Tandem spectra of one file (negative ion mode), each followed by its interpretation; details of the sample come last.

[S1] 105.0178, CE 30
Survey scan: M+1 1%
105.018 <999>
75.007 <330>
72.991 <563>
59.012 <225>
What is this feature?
Tentative composition C3H5O4-. (p = 0.85). RT 9.6 min.
Peaks:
59.012 C2H3O2- loss of CH2O2
72.991 C2HO3- loss of CH4O
75.007 C2H3O3- loss of CH2O
105.018 C3H5O4- precursor

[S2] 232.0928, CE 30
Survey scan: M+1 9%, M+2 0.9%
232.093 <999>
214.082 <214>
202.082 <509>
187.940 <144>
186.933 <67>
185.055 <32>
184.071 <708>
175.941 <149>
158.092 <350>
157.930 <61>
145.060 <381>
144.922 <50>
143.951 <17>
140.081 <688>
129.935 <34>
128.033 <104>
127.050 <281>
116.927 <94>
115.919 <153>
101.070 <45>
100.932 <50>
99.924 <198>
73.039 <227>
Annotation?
[M-H]- of C8H15N3O5; a weak lead is Ser-Gln, NC(=O)CCC(NC(=O)C(N)CO)C(=O)O or something close to it. Likely class: Carboxylic acids and derivatives. (p = 0.68). RT 9.5 min.
Peaks:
73.039 C2H5N2O-
101.070 C4H9N2O-
127.050 C5H7N2O2-
128.033 C5H6NO3-
140.081 C6H10N3O- loss of C2H4O4
145.060 C5H9N2O3- loss of C3H5NO2
158.092 C6H12N3O2- loss of C2H2O3
184.071 C7H10N3O3- loss of CH4O2
185.055 C7H9N2O4- loss of CH5NO
202.082 C7H12N3O4- loss of CH2O
214.082 C8H12N3O4- loss of H2O
232.093 C8H14N3O5- precursor
Candidates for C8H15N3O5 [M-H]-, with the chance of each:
68% Ser-Gln, NC(=O)CCC(NC(=O)C(N)CO)C(=O)O
32% other

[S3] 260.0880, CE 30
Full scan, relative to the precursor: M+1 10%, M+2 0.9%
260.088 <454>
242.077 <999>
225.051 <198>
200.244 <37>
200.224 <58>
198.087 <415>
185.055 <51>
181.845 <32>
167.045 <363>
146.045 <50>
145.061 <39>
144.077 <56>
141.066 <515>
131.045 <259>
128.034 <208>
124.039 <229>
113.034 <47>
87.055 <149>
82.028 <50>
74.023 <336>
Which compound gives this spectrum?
[M-H]- of C9H15N3O6; a weak lead is NC(CCC(=O)NCC(=O)NCC(=O)O)C(=O)O or something close to it. (p = 0.51). RT 9.5 min.
Peaks:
74.023 C2H4NO2-
82.028 C4H4NO-
87.055 C3H7N2O-
113.034 C4H5N2O2-
124.039 C6H6NO2-
128.034 C5H6NO3-
131.045 C4H7N2O3-
141.066 C6H9N2O2-
144.077 C5H10N3O2-
146.045 C5H8NO4-
167.045 C7H7N2O3- loss of C2H7NO3
185.055 C7H9N2O4- loss of C2H5NO2
198.087 C8H12N3O3- loss of CH2O3
225.051 C9H9N2O5- loss of H2O + NH3
242.077 C9H12N3O5- loss of H2O
260.088 C9H14N3O6- precursor
Candidates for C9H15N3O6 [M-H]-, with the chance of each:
35% NC(CCC(=O)NCC(=O)NCC(=O)O)C(=O)O
6% Glu-Gly-Gly, NC(CCC(=O)O)C(=O)NCC(=O)NCC(=O)O
59% other

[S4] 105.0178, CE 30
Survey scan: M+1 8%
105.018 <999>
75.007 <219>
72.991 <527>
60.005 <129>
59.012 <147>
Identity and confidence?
Tentative composition C3H5O4-. (p = 0.85). RT 9.6 min.
Peaks:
59.012 C2H3O2- loss of CH2O2
72.991 C2HO3- loss of CH4O
75.007 C2H3O3- loss of CH2O
105.018 C3H5O4- precursor

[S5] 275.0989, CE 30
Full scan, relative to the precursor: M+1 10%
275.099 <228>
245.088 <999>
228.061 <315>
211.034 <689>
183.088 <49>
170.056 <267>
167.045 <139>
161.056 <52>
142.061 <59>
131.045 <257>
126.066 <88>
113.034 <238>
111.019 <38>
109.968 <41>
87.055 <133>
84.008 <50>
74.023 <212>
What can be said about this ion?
Likely formula C9H16N4O6 ([M-H]-, ion C9H15N4O6-). A better scan would help confirm this. (p = 0.92). RT 9.6 min.
Peaks:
74.023 C2H4NO2-
84.008 C3H2NO2-
87.055 C3H7N2O-
113.034 C4H5N2O2-
126.066 C5H8N3O-
131.045 C4H7N2O3-
142.061 C5H8N3O2-
161.056 C5H9N2O4-
167.045 C7H7N2O3-
170.056 C6H8N3O3-
183.088 C7H11N4O2- loss of C2H4O4
211.034 C8H7N2O5- loss of CH8N2O
228.061 C8H10N3O5- loss of CH5NO
245.088 C8H13N4O5- loss of CH2O
275.099 C9H15N4O6- precursor
Candidates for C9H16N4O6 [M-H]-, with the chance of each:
17% Ser-Gly-Asn, NC(=O)CC(NC(=O)CNC(=O)C(N)CO)C(=O)O
7% Gly-Ser-Asn, NCC(=O)NC(CO)C(=O)NC(CC(N)=O)C(=O)O
76% other

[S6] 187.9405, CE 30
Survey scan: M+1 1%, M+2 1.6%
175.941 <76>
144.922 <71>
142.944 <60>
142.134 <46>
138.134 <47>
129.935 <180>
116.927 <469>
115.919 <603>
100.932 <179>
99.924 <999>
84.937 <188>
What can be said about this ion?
Likely inorganic or metal-containing ion. (p = 0.80). RT 9.5 min.

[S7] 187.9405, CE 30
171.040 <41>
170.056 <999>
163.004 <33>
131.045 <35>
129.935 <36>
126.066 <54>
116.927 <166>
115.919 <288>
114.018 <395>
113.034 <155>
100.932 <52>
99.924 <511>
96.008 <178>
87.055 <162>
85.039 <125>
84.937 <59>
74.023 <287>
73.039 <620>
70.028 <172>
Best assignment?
Likely metal adduct ion. (p = 0.68) The spectrum may be mixed. RT 9.6 min.

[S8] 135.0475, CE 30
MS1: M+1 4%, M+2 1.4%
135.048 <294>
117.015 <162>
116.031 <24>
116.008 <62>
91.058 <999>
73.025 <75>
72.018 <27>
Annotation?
Tentative formulas, best first: C5H11O2S- (45% of fragment height). Neutral losses: CO2 to 91.058. RT 9.6 min.

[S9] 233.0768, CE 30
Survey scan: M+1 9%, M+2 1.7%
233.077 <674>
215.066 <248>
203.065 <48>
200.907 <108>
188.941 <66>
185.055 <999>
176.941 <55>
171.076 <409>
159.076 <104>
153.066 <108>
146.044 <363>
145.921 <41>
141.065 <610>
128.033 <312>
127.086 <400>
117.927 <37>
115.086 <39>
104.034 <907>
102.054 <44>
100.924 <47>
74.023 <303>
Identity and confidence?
[M-H]- of C8H14N2O6; a weak lead is H-glu-ser-oh, NC(CCC(=O)O)C(=O)NC(CO)C(=O)O or something close to it. (p = 0.54). RT 9.5 min.
Peaks:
74.023 C2H4NO2-
102.054 C4H8NO2-
104.034 C3H6NO3-
127.086 C6H11N2O-
128.033 C5H6NO3-
141.065 C6H9N2O2- loss of C2H4O4
146.044 C5H8NO4- loss of C3H5NO2
153.066 C7H9N2O2- loss of CH4O4
159.076 C6H11N2O3- loss of C2H2O3
171.076 C7H11N2O3- loss of CH2O3
185.055 C7H9N2O4- loss of CH4O2
203.065 C7H11N2O5- loss of CH2O
215.066 C8H11N2O5- loss of H2O
233.077 C8H13N2O6- precursor
Candidates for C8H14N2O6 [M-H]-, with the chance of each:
54% H-glu-ser-oh, NC(CCC(=O)O)C(=O)NC(CO)C(=O)O
12% NC(CCC(=O)NC(CO)C(=O)O)C(=O)O
34% other

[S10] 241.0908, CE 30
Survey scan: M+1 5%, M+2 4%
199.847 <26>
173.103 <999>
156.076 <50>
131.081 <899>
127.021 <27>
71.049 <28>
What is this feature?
[M-H+HCOONa]- of C6H14N4O2, probably Arginine, NC(N)=NCCCC(N)C(=O)O. This ion alone may not settle the call. (p = 0.71). RT 9.6 min.
Peaks:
131.081 C5H11N2O2-
156.076 C6H10N3O2- loss of CH4NNaO2
173.103 C6H13N4O2- loss of CHNaO2

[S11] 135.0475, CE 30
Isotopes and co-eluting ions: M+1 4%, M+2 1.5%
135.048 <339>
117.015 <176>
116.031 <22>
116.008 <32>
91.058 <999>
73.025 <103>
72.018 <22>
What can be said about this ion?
Tentative formulas, best first: C5H11O2S- (42% of fragment height). Neutral losses: CO2 to 91.058. RT 9.6 min.

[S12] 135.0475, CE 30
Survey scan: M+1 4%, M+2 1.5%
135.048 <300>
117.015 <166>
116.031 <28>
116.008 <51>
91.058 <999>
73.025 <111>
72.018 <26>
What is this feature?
Tentative formulas, best first: C5H11O2S- (39% of fragment height). Neutral losses: CO2 to 91.058. RT 9.5 min.

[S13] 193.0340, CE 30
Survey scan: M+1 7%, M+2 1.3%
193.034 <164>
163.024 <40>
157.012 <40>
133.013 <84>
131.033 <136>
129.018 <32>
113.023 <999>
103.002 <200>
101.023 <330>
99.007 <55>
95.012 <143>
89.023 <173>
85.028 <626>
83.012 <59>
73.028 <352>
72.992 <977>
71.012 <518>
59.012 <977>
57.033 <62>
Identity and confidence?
[M-H]- of C6H10O7; a weak lead is 2,3,4,5-tetrahydroxy-6-oxohexanoic acid, O=CC(O)C(O)C(O)C(O)C(=O)O or something close to it. Likely class: Organooxygen compounds. (p = 0.63). RT 9.6 min.
Peaks:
57.033 C3H5O-
59.012 C2H3O2-
71.012 C3H3O2-
72.992 C2HO3-
73.028 C3H5O2-
83.012 C4H3O2-
85.028 C4H5O2-
89.023 C3H5O3-
95.012 C5H3O2- loss of CH6O5
99.007 C4H3O3- loss of C2H6O4
101.023 C4H5O3- loss of C2H4O4
103.002 C3H3O4- loss of C3H6O3
113.023 C5H5O3- loss of CH4O4
131.033 C5H7O4- loss of CH2O3
133.013 C4H5O5- loss of C2H4O2
157.012 C6H5O5- loss of 2 H2O
163.024 C5H7O6- loss of CH2O
193.034 C6H9O7- precursor
Candidates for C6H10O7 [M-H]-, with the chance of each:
63% 2,3,4,5-tetrahydroxy-6-oxohexanoic acid, O=CC(O)C(O)C(O)C(O)C(=O)O
15% Glucuronic acid, O=C(O)C1OC(O)C(O)C(O)C1O
4% 2,3,4-trihydroxy-3-(hydroxymethyl)-5-oxopentanoic acid, O=CC(O)C(O)(CO)C(O)C(=O)O
18% other

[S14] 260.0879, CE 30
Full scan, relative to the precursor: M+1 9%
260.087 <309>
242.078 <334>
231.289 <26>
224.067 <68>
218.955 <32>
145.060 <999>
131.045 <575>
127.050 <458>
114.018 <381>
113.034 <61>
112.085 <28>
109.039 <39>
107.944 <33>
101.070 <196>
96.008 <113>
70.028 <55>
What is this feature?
Likely formula C9H15N3O6 ([M-H]-, ion C9H14N3O6-). Likely class: Carboxylic acids and derivatives. (p = 0.97). RT 9.6 min.
Peaks:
70.028 C3H4NO-
96.008 C4H2NO2-
101.070 C4H9N2O-
113.034 C4H5N2O2-
114.018 C4H4NO3-
127.050 C5H7N2O2-
131.045 C4H7N2O3-
145.060 C5H9N2O3-
224.067 C9H10N3O4- loss of 2 H2O
260.087 C9H14N3O6- precursor
Candidates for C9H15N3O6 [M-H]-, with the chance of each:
29% aspartylglutamine, NC(=O)CCC(NC(=O)C(N)CC(=O)O)C(=O)O
13% glu-asn, NC(=O)CC(NC(=O)C(N)CCC(=O)O)C(=O)O
58% other

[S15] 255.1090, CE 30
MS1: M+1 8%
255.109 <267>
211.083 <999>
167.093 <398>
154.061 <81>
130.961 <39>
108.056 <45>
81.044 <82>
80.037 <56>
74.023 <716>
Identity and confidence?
[M-H]- of C10H16N4O4; a weak lead is Histidylthreonine, CC(O)C(NC(=O)C(N)Cc1c[nH]cn1)C(=O)O or something close to it. Likely class: Carboxylic acids and derivatives. (p = 0.69). RT 9.6 min.
Peaks:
74.023 C2H4NO2-
81.044 C4H5N2-
108.056 C5H6N3-
154.061 C6H8N3O2-
167.093 C7H11N4O- loss of C3H4O3
211.083 C8H11N4O3- loss of C2H4O
255.109 C10H15N4O4- precursor
Candidates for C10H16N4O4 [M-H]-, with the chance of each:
69% Histidylthreonine, CC(O)C(NC(=O)C(N)Cc1c[nH]cn1)C(=O)O
31% other

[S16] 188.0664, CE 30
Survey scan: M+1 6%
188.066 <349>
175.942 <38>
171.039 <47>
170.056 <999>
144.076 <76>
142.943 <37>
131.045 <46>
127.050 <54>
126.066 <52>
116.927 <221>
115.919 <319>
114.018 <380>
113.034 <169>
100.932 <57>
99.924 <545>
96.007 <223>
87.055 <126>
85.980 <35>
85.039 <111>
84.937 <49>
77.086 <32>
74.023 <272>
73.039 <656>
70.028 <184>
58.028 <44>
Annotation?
[M-H]- of C6H11N3O4; a weak lead is Glycyl-asparagine, NCC(=O)NC(CC(N)=O)C(=O)O or something close to it. Likely class: Carboxylic acids and derivatives. (p = 0.63). RT 9.6 min.
Peaks:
58.028 C2H4NO-
70.028 C3H4NO-
73.039 C2H5N2O-
74.023 C2H4NO2-
85.039 C3H5N2O-
87.055 C3H7N2O-
96.007 C4H2NO2- loss of C2H8N2O2
113.034 C4H5N2O2- loss of C2H5NO2
114.018 C4H4NO3- loss of C2H6N2O
126.066 C5H8N3O- loss of CH2O3
127.050 C5H7N2O2- loss of CH3NO2
131.045 C4H7N2O3- loss of C2H3NO
144.076 C5H10N3O2- loss of CO2
170.056 C6H8N3O3- loss of H2O
171.039 C6H7N2O4- loss of NH3
188.066 C6H10N3O4- precursor
Candidates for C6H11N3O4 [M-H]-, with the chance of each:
63% Glycyl-asparagine, NCC(=O)NC(CC(N)=O)C(=O)O
37% other

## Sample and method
Sample origin: Homo sapiens
MS platform: Thermo Q Exactive Plus Orbitrap
Method: HILIC, negative mode
Material: jejunum lumen supernatant
Time: time point 3
Sample: factor: Time point 3
Data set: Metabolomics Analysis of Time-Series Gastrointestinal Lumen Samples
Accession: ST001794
